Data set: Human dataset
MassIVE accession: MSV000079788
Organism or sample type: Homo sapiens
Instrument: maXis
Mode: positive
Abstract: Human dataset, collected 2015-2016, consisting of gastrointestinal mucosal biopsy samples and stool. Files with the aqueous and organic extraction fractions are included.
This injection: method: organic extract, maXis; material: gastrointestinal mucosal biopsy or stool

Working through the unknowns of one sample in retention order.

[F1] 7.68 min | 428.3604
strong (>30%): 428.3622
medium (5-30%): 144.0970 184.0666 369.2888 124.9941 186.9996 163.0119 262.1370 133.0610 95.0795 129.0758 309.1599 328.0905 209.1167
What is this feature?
Neutral losses: C3H9N to 369.2888. No formula scored well. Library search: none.

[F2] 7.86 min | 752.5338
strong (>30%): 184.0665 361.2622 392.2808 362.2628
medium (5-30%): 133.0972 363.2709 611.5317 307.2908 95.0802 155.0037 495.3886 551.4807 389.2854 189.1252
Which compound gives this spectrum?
No formula scored well. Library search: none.

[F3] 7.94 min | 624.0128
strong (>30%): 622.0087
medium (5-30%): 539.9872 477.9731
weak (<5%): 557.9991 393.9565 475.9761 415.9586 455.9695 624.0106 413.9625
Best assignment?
Reads as inorganic or metal-containing ion. Confidence 0.80.

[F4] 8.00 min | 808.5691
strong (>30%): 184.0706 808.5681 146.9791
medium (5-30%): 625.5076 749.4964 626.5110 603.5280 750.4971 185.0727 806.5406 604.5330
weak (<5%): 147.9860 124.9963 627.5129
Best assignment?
Best ion formula, uncertain: C42H83NO11P+. This scan alone may not settle the call.

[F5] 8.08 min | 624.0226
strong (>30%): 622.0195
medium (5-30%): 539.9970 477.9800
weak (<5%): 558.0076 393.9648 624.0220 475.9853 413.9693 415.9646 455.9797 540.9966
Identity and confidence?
Reads as inorganic or metal-containing ion. This scan alone may not settle the call. Confidence 0.60.

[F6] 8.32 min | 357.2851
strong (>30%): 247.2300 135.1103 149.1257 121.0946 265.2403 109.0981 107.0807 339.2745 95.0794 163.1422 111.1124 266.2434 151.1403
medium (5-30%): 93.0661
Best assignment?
Neutral losses: H2O to 339.2745. Low-mass fragments fit 107.0807 C3H11N2O2+. No formula scored well. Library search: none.

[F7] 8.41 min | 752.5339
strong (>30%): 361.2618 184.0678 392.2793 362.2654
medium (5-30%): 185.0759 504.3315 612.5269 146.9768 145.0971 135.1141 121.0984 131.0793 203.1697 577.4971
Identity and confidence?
No formula scored well. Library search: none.

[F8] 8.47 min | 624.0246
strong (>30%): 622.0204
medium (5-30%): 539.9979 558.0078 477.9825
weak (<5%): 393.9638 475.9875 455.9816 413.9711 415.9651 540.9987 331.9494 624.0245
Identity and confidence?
Reads as inorganic or metal-containing ion. This scan alone may not settle the call. Confidence 0.63.

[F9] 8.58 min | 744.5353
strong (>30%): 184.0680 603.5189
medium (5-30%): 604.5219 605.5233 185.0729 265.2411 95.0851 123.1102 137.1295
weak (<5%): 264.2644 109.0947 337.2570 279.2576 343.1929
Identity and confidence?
Neutral losses: C2H8NO4P to 603.5189. Low-mass fragments fit 95.0851 C7H11+. No formula scored well. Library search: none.

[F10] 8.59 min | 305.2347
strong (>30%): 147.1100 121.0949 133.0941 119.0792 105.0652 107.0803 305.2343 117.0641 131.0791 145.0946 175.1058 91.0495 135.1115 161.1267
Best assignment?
Low-mass fragments fit 105.0652 C3H9N2O2+. No formula scored well. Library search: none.

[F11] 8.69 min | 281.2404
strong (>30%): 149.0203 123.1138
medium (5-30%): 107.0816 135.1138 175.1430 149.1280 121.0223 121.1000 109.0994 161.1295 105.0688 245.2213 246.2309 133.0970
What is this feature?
No formula scored well. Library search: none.

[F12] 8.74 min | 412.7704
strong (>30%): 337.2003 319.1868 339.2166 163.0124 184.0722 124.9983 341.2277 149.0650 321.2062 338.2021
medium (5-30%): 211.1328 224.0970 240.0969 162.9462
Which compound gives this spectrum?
No formula scored well. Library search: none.

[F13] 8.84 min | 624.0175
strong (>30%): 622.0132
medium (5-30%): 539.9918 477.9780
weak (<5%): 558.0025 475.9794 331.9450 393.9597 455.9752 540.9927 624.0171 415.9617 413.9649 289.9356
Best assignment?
Reads as inorganic or metal-containing ion. Confidence 0.80.

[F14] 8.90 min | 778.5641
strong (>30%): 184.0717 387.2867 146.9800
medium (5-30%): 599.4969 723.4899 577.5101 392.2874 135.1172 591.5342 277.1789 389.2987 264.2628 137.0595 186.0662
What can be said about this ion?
Low-mass fragments fit 135.1172 C10H15+. No formula scored well. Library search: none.

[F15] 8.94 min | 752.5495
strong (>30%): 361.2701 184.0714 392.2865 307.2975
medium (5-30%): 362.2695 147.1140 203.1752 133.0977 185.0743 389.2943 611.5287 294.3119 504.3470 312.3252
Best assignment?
Best ion formula, uncertain: C41H80NNaO7P+. This ion alone may not settle the call. Confidence 0.52.
Assigned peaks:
- 362.2695: C22H36NO3+
- 361.2701: C21H38NaO3+
- 312.3252: C20H42NO+

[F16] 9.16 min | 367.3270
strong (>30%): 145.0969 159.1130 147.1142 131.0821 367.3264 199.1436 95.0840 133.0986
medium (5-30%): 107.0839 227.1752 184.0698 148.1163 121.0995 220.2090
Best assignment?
No formula scored well. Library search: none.

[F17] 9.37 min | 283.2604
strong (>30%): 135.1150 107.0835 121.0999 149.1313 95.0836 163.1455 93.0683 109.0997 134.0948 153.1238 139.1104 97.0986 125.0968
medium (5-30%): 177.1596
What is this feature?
Best ion formula, uncertain: C18H35O2+. This scan alone may not settle the call. Much of the strong signal is not assigned to this ion.

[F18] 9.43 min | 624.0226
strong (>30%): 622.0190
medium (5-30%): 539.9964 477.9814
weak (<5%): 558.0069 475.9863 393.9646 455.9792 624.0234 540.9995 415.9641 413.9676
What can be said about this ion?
Reads as inorganic or metal-containing ion. This scan alone may not settle the call. Confidence 0.61.

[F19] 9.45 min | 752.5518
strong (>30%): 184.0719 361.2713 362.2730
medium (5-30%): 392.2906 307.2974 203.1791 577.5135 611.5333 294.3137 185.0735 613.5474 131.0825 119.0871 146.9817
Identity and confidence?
Best ion formula, uncertain: C43H79NO7P+. This scan alone may not settle the call. Confidence 0.58.
Assigned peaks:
- 577.5135: C37H69O4+
- 392.2906: C20H43NO4P+
- 361.2713: C23H37O3+
- 307.2974: C21H39O+
- 294.3137: C20H40N+
- 203.1791: C15H23+

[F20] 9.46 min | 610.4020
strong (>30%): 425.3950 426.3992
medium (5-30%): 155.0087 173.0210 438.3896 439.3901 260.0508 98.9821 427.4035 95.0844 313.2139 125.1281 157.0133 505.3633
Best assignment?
Probably LPS 24:0, C30H60NO9P, as [M+H]+. Confidence 0.80.
Assigned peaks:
- 505.3633: C27H54O6P+
- 425.3950: C27H53O3+
- 260.0508: C6H15NO8P+
- 173.0210: C3H10O6P+
- 95.0844: C7H11+

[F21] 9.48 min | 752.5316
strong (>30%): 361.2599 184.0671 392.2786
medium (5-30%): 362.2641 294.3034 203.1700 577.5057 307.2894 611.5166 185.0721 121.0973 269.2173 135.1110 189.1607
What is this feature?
No formula scored well. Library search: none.

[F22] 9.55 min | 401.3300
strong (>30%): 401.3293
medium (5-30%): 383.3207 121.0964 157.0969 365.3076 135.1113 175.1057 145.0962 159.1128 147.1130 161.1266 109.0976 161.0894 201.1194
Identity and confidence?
Neutral losses: H2O to 383.3207, 2 H2O to 365.3076. Low-mass fragments fit 145.0962 C6H13N2O2+, 121.0964 C4H13N2O2+. No formula scored well. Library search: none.

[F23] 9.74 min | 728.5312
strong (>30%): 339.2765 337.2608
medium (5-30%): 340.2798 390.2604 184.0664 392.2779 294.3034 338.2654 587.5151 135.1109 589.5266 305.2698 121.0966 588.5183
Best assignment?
Neutral losses: C2H8NO4P to 587.5151. Low-mass fragments fit 121.0966 C4H13N2O2+. No formula scored well. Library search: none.

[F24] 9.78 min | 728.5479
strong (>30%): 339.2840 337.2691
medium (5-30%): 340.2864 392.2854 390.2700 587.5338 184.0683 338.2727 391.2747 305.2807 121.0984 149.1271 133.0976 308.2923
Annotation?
Low-mass fragments fit 149.1271 C6H17N2O2+. No formula scored well. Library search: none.

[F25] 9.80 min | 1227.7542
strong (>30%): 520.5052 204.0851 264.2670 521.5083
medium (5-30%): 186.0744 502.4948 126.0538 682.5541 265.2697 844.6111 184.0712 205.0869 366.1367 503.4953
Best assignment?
Ion formula C60H111N2O23+; adduct and structure open. Confidence 0.92.
Assigned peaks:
- 844.6111: C46H86NO12+
- 502.4948: C34H64NO+
- 366.1367: C14H24NO10+
- 264.2670: C18H34N+
- 204.0851: C8H14NO5+
- 186.0744: C8H12NO4+
- 126.0538: C6H8NO2+

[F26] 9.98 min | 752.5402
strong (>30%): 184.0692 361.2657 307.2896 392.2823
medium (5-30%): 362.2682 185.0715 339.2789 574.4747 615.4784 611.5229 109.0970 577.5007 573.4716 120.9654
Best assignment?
Neutral losses: C2H8NO4P to 611.5229. No formula scored well. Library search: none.

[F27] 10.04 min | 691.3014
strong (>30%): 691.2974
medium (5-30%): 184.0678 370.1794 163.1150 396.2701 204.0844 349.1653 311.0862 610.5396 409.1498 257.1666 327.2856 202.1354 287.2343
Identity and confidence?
No formula scored well. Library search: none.

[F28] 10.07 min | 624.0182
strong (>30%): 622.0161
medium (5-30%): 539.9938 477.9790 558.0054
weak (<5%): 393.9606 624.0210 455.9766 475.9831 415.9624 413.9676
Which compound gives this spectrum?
Reads as inorganic or metal-containing ion. Confidence 0.80.

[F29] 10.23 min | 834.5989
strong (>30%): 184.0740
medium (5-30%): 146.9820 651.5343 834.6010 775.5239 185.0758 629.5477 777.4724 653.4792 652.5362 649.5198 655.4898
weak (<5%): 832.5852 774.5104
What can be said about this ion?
Probably PC 40:6, C48H84NO8P, as [M+H]+. This scan alone may not settle the call. Confidence 0.89.
Assigned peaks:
- 834.6010: precursor
- 775.5239: C45H76O8P+ (loss of C3H9N)
- 629.5477: C41H73O4+
